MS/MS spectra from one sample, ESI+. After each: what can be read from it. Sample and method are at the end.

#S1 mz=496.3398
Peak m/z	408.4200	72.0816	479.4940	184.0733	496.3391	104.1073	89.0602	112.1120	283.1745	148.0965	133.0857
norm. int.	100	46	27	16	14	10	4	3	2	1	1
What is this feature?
Fragments: 104.1073 C5H14NO+, 72.0816 C4H10N+. Ion formula C24H51NO7P+; adduct and structure open. Eluted at 15.9 min.

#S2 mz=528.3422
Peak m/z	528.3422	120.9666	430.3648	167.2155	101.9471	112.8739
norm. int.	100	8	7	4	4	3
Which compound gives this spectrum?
Best ion formula, uncertain: C26H52NNaO6P+. Eluted at 15.9 min.

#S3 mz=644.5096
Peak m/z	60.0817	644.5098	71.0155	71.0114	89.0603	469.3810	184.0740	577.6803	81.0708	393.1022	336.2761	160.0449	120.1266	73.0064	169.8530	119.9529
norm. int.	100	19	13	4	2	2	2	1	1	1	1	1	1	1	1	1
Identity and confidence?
Best ion formula, uncertain: C36H70NO8+. Eluted at 15.9 min.

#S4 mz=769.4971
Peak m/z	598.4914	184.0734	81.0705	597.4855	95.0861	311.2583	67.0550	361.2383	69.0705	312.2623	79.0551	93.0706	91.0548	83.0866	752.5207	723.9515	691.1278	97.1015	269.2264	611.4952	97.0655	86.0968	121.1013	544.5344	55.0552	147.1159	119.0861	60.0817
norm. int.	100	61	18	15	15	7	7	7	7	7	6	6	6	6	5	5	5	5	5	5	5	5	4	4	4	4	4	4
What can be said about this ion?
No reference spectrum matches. No formula scored well. By mass alone: 95.0861 C7H11+, 93.0706 C7H9+, 91.0548 C7H7+, 81.0705 C6H9+, 79.0551 C6H7+, 69.0705 C5H9+, 67.0550 C5H7+. Eluted at 15.9 min.

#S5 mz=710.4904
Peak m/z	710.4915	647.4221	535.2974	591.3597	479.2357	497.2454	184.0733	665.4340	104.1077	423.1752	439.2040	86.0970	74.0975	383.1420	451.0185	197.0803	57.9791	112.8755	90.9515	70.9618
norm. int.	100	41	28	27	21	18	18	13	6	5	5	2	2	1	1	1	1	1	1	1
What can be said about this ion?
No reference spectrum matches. No formula scored well. Precursor loses C2H7N to 665.4340. By mass alone: 104.1077 C5H14NO+, 86.0970 C5H12N+. Eluted at 15.9 min.

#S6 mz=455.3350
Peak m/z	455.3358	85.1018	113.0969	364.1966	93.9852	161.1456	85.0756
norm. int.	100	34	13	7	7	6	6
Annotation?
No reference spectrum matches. No formula scored well. By mass alone: 113.0969 C7H13O+, 85.1018 C6H13+. Eluted at 15.9 min.

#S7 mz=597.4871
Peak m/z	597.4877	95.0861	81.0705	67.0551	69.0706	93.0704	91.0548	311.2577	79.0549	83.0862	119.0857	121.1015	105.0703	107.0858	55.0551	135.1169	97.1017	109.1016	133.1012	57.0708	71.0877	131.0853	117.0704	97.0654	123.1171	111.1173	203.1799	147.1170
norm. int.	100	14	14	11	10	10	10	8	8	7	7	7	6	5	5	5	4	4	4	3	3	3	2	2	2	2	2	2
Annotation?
Main product ions: 95.0861 C7H11+, 81.0705 C6H9+. Best ion formula, uncertain: C39H65O4+. Eluted at 15.9 min.

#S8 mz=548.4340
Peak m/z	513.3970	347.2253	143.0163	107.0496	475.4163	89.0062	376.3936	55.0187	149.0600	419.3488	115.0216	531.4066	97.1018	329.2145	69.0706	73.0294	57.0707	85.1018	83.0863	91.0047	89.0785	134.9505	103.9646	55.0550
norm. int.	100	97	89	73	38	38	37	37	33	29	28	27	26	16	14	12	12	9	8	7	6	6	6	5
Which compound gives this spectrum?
Main product ions: 347.2253 C18H35O4S+, 143.0163 C6H7O2S+, 107.0496 C7H7O+. Best ion formula, uncertain: C30H62NO5S+. Eluted at 15.9 min.

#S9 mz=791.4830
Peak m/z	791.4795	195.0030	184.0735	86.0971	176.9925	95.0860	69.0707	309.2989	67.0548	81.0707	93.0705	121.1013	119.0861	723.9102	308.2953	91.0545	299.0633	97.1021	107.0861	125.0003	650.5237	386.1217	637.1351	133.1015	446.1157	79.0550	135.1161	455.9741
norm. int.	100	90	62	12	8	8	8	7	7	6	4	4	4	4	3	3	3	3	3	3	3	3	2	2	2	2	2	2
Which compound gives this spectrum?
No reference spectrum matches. No formula scored well. By mass alone: 95.0860 C7H11+, 86.0971 C5H12N+, 81.0707 C6H9+, 69.0707 C5H9+, 67.0548 C5H7+. Eluted at 15.9 min.

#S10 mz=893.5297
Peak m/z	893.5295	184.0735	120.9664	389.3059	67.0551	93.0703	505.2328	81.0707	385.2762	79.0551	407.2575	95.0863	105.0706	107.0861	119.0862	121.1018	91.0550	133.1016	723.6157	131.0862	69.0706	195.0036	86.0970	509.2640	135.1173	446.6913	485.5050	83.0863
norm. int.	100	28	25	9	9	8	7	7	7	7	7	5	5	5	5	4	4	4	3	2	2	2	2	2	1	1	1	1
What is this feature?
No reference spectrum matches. No formula scored well. By mass alone: 119.0862 C9H11+, 107.0861 C8H11+, 105.0706 C8H9+, 95.0863 C7H11+, 93.0703 C7H9+, 81.0707 C6H9+, 79.0551 C6H7+, 67.0551 C5H7+. Eluted at 15.9 min.

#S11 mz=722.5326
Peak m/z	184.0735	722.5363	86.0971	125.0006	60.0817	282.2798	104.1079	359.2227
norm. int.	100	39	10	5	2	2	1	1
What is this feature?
Fragment formulas: 125.0006 C2H6O4P+, 86.0971 C5H12N+. Tentatively the lipid PC 30:0;O (C38H76NO9P, [M+H]+). Eluted at 15.9 min.

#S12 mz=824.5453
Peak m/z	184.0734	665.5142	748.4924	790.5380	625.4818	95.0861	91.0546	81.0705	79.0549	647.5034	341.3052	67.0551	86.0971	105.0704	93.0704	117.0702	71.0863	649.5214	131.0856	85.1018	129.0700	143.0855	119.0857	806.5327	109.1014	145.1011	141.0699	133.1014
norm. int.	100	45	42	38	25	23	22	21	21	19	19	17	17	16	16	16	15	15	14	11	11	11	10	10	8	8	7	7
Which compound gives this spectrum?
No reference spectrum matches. No formula scored well. By mass alone: 105.0704 C8H9+, 95.0861 C7H11+, 93.0704 C7H9+, 91.0546 C7H7+, 86.0971 C5H12N+, 81.0705 C6H9+, 79.0549 C6H7+, 67.0551 C5H7+. Eluted at 15.9 min.

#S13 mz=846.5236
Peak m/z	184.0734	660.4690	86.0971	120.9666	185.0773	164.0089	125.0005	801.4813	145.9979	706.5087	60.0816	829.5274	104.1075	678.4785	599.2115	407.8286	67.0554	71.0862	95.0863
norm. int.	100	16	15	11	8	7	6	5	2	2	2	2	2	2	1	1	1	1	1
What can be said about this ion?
Best ion formula, uncertain: C45H78NNaO10P+. This ion alone may not settle the call. Eluted at 16.0 min.

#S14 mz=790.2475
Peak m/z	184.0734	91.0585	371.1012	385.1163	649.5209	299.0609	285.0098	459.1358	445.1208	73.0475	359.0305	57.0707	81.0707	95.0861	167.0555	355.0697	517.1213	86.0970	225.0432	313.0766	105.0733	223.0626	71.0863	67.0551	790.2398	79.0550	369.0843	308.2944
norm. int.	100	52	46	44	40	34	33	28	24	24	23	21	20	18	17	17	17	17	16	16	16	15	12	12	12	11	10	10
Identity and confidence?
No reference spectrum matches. No formula scored well. By mass alone: 95.0861 C7H11+, 86.0970 C5H12N+, 81.0707 C6H9+, 79.0550 C6H7+, 71.0863 C5H11+, 67.0551 C5H7+, 57.0707 C4H9+. Eluted at 16.0 min.

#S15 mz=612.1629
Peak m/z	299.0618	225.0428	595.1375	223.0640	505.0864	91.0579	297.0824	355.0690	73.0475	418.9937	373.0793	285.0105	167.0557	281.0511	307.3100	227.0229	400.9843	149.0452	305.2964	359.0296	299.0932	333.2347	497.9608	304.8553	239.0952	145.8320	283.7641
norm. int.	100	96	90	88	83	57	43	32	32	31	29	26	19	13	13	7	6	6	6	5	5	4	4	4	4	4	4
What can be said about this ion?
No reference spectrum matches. No formula scored well. Precursor loses NH3 to 595.1375. By mass alone: 149.0452 C5H9O5+. Eluted at 16.0 min.

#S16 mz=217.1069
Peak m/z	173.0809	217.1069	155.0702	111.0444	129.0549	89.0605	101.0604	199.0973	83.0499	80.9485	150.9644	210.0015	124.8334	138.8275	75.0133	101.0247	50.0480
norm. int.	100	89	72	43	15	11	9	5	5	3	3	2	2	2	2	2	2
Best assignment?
Fragments: 173.0809 C8H13O4+, 155.0702 C8H11O3+, 129.0549 C6H9O3+, 111.0444 C6H7O2+. [M+H]+ of C10H16O5; best candidate, uncertain: Lactone G (AA-DEG), O=C1CCCCC(=O)OCCOCCO1. Eluted at 16.0 min.
Candidates for C10H16O5 [M+H]+, with the chance of each: Lactone G (AA-DEG), O=C1CCCCC(=O)OCCOCCO1 (0.61) | none of these (0.39)

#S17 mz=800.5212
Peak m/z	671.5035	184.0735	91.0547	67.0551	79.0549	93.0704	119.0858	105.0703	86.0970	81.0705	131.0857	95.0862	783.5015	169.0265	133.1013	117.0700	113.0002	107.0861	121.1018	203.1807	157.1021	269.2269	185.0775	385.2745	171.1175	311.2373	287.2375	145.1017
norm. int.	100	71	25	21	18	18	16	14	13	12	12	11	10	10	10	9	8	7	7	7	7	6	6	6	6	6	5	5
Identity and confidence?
Probably PC 36:6, C44H76NO8P, as [M+Na]+. This ion alone may not settle the call. Eluted at 16.0 min.

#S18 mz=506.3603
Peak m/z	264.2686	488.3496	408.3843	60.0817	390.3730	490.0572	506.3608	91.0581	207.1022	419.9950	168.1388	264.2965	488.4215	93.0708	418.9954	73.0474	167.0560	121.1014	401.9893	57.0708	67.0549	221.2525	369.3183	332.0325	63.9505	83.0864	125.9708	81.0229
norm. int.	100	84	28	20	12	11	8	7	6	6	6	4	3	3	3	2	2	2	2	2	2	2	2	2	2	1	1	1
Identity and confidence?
Probably CerP 26:1;O2, C26H52NO6P, as [M+H]+. Eluted at 16.0 min.

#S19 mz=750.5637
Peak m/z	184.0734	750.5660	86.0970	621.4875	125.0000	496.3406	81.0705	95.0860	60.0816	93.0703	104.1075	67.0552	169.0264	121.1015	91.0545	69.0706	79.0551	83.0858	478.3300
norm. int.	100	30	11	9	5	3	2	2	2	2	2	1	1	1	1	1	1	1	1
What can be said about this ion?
Ion formula C40H81NO9P+; adduct and structure open. Eluted at 16.0 min.

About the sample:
Source: Mus musculus
Mass spectrometer: Q Exactive
Material: whole brain
Method: reverse phase LC, Q Exactive, positive mode
Genotype: wild type
Extract: chloroform lipid extract, 3x diluted
Dataset: MetaboLights MTBLS378 - GNPS FDR-controlled metabolite annotation for high-resolution imaging mass spectrometry imaging MS (LC-MS assay)
Accession: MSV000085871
